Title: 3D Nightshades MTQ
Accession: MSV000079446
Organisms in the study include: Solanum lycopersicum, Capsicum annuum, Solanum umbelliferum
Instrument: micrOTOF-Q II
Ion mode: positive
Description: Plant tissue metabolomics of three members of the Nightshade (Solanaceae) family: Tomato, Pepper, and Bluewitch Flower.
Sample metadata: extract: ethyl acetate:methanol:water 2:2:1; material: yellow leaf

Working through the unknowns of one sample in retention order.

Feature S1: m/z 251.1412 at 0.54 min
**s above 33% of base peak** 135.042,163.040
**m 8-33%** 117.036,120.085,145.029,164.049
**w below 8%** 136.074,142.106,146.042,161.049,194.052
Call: Likely Caffeoyl putrescin, NCCCCNC(=O)C=Cc1ccc(O)c(O)c1 (C13H18N2O3, [M+H]+). Class: Cinnamic acids and derivatives.
Assigned peaks: m/z 163.040 C9H7O3+ caffeoyl acylium; m/z 136.074 C8H10NO+; m/z 135.042 C8H7O2+ (*C=Cc1ccc(O)c(O)c1)
Structure candidates for C13H18N2O3 [M+H]+, most likely first: 85% Caffeoyl putrescin, NCCCCNC(=O)C=Cc1ccc(O)c(O)c1; 15% other

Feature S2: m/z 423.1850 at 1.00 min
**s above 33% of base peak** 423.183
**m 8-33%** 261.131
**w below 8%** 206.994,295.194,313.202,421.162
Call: Ion C16H32NaO11+, likely [M+Na]+ of C16H32O11; structure open. A better scan would help confirm this.
Assigned peaks: m/z 423.183 precursor; m/z 261.131 C10H22NaO6+
Structure candidates for C16H32O11 [M+Na]+, most likely first: 12% OCCOCCOCCOCCOCCOC1OC(CO)C(O)C(O)C1O (in silico); 88% other

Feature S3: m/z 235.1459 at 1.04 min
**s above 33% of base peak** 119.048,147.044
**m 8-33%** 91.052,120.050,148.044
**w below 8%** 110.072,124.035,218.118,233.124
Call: [M+H]+ of C13H18N2O2; best candidate, uncertain: Coumaroyl putrescin, NCCCCNC(=O)C=Cc1ccc(O)cc1. Class: Cinnamic acids and derivatives.
Assigned peaks: m/z 218.118 C13H16NO2+ (loss of NH3); m/z 147.044 C9H7O2+ (loss of C4H12N2); m/z 119.048 C8H7O+; m/z 91.052 C2H7N2O2+
Structure candidates for C13H18N2O2 [M+H]+, most likely first: 57% Coumaroyl putrescin, NCCCCNC(=O)C=Cc1ccc(O)cc1; 43% other

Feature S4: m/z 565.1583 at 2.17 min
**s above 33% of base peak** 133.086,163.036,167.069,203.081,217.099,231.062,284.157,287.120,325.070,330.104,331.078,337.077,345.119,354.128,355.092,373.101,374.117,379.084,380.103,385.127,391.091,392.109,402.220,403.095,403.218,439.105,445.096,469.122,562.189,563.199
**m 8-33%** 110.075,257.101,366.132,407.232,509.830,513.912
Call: Isoschaftoside, O=c1cc(-c2ccc(O)cc2)oc2c(C3OC(CO)C(O)C(O)C3O)c(O)c(C3OCC(O)C(O)C3O)c(O)c12 or a close isomer (C26H28O14, [M+H]+). Class: Flavonoids. A better scan would help confirm this.
Assigned peaks: m/z 391.091 C15H19O12+; m/z 385.127 C21H21O7+; m/z 379.084 C14H19O12+; m/z 373.101 C12H21O13+; m/z 345.119 C15H21O9+; m/z 337.077 C12H17O11+; m/z 331.078 C17H15O7+; m/z 325.070 C18H13O6+; m/z 257.101 C12H17O6+; m/z 217.099 C17H13+; m/z 167.069 C9H11O3+; m/z 133.086 C6H13O3+
Structure candidates for C26H28O14 [M+H]+, most likely first: 30% Schaftoside, O=c1cc(-c2ccc(O)cc2)oc2c(C3OCC(O)C(O)C3O)c(O)c(C3OC(CO)C(O)C(O)C3O)c(O)c12; 26% Isoschaftoside, O=c1cc(-c2ccc(O)cc2)oc2c(C3OC(CO)C(O)C(O)C3O)c(O)c(C3OCC(O)C(O)C3O)c(O)c12; 5% Apigenin 6-C-glucoside 8-C-arabinoside, O=c1cc(-c2ccc(O)cc2)oc2c(C3OC(CO)C(O)C3O)c(O)c(C3OC(CO)C(O)C(O)C3O)c(O)c12; 4% O=c1cc(-c2ccc(O)cc2)oc2c(C3OC(CO)C(O)C(O)C3O)c(O)c(C3OC(CO)C(O)C3O)c(O)c12; 35% other

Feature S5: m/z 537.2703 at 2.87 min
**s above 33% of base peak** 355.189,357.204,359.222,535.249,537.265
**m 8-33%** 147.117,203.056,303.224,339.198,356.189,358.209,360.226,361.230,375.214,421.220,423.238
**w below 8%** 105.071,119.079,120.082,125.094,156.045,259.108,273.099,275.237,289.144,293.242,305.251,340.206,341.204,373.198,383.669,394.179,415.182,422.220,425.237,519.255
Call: Ion C26H42NaO10+, likely [M+Na]+ of C26H42O10; structure open. A better scan would help confirm this.
Assigned peaks: m/z 537.265 precursor; m/z 519.255 C26H40NaO9+ (loss of H2O); m/z 425.237 C19H37O10+; m/z 375.214 C20H32NaO5+; m/z 373.198 C20H30NaO5+; m/z 357.204 C20H30NaO4+; m/z 355.189 C20H28NaO4+; m/z 339.198 C15H31O8+; m/z 305.251 C20H33O2+; m/z 273.099 C12H17O7+; m/z 203.056 C8H11O6+; m/z 147.117 C11H15+; m/z 105.071 C8H9+

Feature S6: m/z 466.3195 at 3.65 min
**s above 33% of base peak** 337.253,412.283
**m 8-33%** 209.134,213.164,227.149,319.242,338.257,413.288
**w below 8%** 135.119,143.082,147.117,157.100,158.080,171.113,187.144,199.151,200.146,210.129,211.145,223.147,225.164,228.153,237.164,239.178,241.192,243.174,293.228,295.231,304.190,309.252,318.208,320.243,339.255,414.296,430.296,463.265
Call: [M+H]+ of C26H43NO6; best candidate, uncertain: glycocholic acid, CC(CCC(=O)NCC(=O)O)C1CCC2C3C(O)CC4CC(O)CCC4(C)C3CC(O)C12C. Class: Steroids and steroid derivatives.
Assigned peaks: m/z 430.296 C26H40NO4+ (loss of 2 H2O); m/z 412.283 C26H38NO3+ (loss of 3 H2O); m/z 337.253 C24H33O+; m/z 319.242 C24H31+; m/z 213.164 C16H21+; m/z 209.134 C16H17+
Structure candidates for C26H43NO6 [M+H]+, most likely first: 56% glycocholic acid, CC(CCC(=O)NCC(=O)O)C1CCC2C3C(O)CC4CC(O)CCC4(C)C3CC(O)C12C; 6% CC(CCC(=O)NCC(=O)O)C1CCC2C3(O)CCC4CC(O)CCC4(C)C3CC(O)C12C; 38% other

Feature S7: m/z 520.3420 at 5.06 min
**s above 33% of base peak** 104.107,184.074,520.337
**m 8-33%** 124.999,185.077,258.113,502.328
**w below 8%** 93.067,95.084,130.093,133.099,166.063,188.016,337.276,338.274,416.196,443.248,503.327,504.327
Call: Ion C26H51NO7P+, likely [M+H]+ of C26H50NO7P; structure open. Class: Glycerophospholipids.
Assigned peaks: m/z 520.337 precursor; m/z 502.328 C26H49NO6P+ (loss of H2O); m/z 337.276 C21H37O3+; m/z 166.063 C5H13NO3P+; m/z 124.999 C2H6O4P+; m/z 104.107 C5H14NO+

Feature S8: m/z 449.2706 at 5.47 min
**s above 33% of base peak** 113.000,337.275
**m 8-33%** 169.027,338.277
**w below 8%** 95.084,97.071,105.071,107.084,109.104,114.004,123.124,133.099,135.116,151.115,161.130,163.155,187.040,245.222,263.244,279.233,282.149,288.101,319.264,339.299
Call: Tentatively CCCCCC=CCC=CCCCCCCCC(=O)OCC(O)COP(=O)(O)OC or a related isomer (C22H41O7P, [M+H]+). Class: Glycerophospholipids.
Assigned peaks: m/z 337.275 C21H37O3+; m/z 319.264 C21H35O2+; m/z 135.116 C10H15+; m/z 113.000 CH6O4P+; m/z 95.084 C7H11+
Structure candidates for C22H41O7P [M+H]+, most likely first: 57% CCCCCC=CCC=CCCCCCCCC(=O)OCC(O)COP(=O)(O)OC; 4% CCCCCC=CCC=CCCCCCCCC(=O)OC(CO)COP(=O)(O)OC (in silico); 39% other

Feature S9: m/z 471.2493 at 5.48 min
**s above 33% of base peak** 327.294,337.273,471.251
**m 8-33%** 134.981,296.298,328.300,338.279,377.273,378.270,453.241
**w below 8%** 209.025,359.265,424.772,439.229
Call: Ion C22H41NaO7P+, likely [M+Na]+ of C22H41O7P; structure open. Class: Glycerophospholipids. A better scan would help confirm this.
Assigned peaks: m/z 471.251 precursor; m/z 453.241 C22H39NaO6P+ (loss of H2O); m/z 134.981 CH5NaO4P+
Structure candidates for C22H41O7P [M+Na]+, most likely first: 39% CCCCCC=CCC=CCCCCCCCC(=O)OCC(O)COP(=O)(O)OC; 5% CCCCCC=CCC=CCCCCCCCC(=O)OC(CO)COP(=O)(O)OC (in silico); 56% other

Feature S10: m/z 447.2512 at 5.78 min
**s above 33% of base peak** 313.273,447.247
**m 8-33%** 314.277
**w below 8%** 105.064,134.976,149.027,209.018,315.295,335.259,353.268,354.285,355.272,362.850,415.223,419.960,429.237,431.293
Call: Tentatively CCCCCCCCCCCCCCCC(=O)OCC(O)COP(=O)(O)OC or a related isomer (C20H41O7P, [M+Na]+). Class: Glycerophospholipids.
Assigned peaks: m/z 447.247 precursor; m/z 429.237 C20H39NaO6P+ (loss of H2O); m/z 415.223 C19H37NaO6P+ (loss of CH4O); m/z 353.268 C19H38NaO4+ (loss of CH3O3P); m/z 335.259 C19H36NaO3+; m/z 313.273 C19H37O3+; m/z 209.018 C4H11NaO6P+
Structure candidates for C20H41O7P [M+Na]+, most likely first: 61% CCCCCCCCCCCCCCCC(=O)OCC(O)COP(=O)(O)OC; 39% other

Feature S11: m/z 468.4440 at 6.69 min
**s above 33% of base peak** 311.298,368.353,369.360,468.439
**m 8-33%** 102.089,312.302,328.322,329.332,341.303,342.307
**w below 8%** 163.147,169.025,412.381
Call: Tentatively CCCCCCCCCCCCCCCCCC(=O)OCCN1C(C)(C)CC(O)CC1(C)C or a related isomer (C29H57NO3, [M+H]+).
Assigned peaks: m/z 468.439 precursor; m/z 412.381 C25H50NO3+ (loss of C4H8); m/z 368.353 C23H46NO2+; m/z 341.303 C21H41O3+; m/z 328.322 C20H42NO2+; m/z 311.298 C20H39O2+; m/z 163.147 C12H19+
Structure candidates for C29H57NO3 [M+H]+, most likely first: 66% CCCCCCCCCCCCCCCCCC(=O)OCCN1C(C)(C)CC(O)CC1(C)C; 34% other

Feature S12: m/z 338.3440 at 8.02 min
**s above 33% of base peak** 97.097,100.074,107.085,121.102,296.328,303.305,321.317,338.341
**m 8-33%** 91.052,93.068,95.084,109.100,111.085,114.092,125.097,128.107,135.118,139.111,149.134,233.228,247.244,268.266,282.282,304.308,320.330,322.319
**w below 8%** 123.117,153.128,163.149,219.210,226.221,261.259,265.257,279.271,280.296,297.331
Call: Probably FA 22:1 amide, C22H43NO, as [M+H]+.
Assigned peaks: m/z 338.341 precursor; m/z 321.317 C22H41O+ (loss of NH3); m/z 320.330 C22H42N+ (loss of H2O); m/z 303.305 C22H39+ (loss of H2O + NH3); m/z 296.328 C20H42N+ (loss of C2H2O); m/z 282.282 C18H36NO+ (loss of C4H8); m/z 279.271 C19H35O+ (loss of C3H9N); m/z 268.266 C17H34NO+ (loss of C5H10); m/z 261.259 C19H33+ (loss of C3H11NO); m/z 163.149 C12H19+; m/z 153.128 C10H17O+; m/z 149.134 C11H17+; m/z 139.111 C9H15O+; m/z 135.118 C10H15+; m/z 128.107 C7H14NO+; m/z 125.097 C8H13O+; m/z 123.117 C9H15+; m/z 121.102 C9H13+; m/z 114.092 C6H12NO+; m/z 109.100 C8H13+; m/z 107.085 C8H11+; m/z 100.074 C5H10NO+; m/z 95.084 C7H11+; m/z 93.068 C7H9+

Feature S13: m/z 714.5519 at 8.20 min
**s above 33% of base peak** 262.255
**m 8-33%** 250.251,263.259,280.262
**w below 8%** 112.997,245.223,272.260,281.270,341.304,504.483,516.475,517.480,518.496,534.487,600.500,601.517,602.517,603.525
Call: Tentatively the lipid HexCer 34:2;O3 (C40H75NO9, [M+H]+).
Assigned peaks: m/z 601.517 C39H69O4+; m/z 516.475 C34H62NO2+; m/z 504.483 C33H62NO2+; m/z 280.262 C18H34NO+; m/z 262.255 C18H32N+; m/z 250.251 C17H32N+

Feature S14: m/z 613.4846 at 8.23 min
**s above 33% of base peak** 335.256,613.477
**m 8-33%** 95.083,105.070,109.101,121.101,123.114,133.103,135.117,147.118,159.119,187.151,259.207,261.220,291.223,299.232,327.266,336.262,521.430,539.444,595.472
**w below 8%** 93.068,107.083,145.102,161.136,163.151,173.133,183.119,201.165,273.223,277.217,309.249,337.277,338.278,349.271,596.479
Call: Tentative composition C39H65O5+.
Assigned peaks: m/z 613.477 precursor; m/z 595.472 C39H63O4+ (loss of H2O); m/z 539.444 C36H59O3+ (loss of C3H6O2); m/z 521.430 C36H57O2+ (loss of C3H8O3); m/z 349.271 C22H37O3+; m/z 337.277 C21H37O3+; m/z 335.256 C21H35O3+; m/z 327.266 C23H35O+; m/z 277.217 C18H29O2+; m/z 273.223 C19H29O+; m/z 261.220 C18H29O+; m/z 259.207 C18H27O+; m/z 201.165 C15H21+; m/z 183.119 C14H15+; m/z 173.133 C13H17+; m/z 147.118 C11H15+; m/z 145.102 C11H13+; m/z 135.117 C10H15+; m/z 121.101 C9H13+; m/z 109.101 C8H13+; m/z 105.070 C8H9+

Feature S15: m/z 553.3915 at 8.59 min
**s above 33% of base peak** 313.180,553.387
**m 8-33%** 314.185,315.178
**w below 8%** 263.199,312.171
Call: Ion C30H58NaO5S+, likely [M+Na]+ of C30H58O5S; structure open.
Structure candidates for C30H58O5S [M+Na]+, most likely first: 37% Didodecyl 3,3'-sulphinylbispropionate, CCCCCCCCCCCCOC(=O)CC[S+]([O-])CCC(=O)OCCCCCCCCCCCC; 63% other

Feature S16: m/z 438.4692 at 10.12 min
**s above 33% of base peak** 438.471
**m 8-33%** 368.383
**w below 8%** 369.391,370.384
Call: Tentative composition C29H60NO+. A better scan would help confirm this.
